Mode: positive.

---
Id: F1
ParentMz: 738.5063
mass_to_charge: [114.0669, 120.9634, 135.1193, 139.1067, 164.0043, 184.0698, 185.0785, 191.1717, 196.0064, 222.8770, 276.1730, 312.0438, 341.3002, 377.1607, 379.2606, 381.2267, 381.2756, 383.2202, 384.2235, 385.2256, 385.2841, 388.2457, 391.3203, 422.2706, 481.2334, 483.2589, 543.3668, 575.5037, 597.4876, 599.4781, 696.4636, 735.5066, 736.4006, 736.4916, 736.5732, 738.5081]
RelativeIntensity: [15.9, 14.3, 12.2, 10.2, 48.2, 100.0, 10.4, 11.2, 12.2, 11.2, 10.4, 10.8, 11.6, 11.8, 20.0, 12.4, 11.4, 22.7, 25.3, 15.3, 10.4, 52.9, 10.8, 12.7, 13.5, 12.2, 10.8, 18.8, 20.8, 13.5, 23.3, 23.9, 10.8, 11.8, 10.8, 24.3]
annotation: [null, null, null, null, null, null, "C7H14NaO4+", null, null, null, null, null, null, null, null, null, null, null, "C18H36NNaO4P+", null, null, null, null, null, "C23H39NaO7P+", null, null, null, null, null, null, null, null, null, null, "C39H74NNaO8P+ (precursor)"]
Interpretation: Best ion formula, uncertain: C39H74NNaO8P+. Class: Glycerophospholipids. Another ion of the same compound would help confirm this. Confidence 0.87. RT 481 s.

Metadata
Species named by the depositors: Homo sapiens
MS platform: maXis
Preparation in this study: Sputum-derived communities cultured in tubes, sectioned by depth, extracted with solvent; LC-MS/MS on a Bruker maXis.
Material: sputum culture section
Study: 3D WinCF Tubes
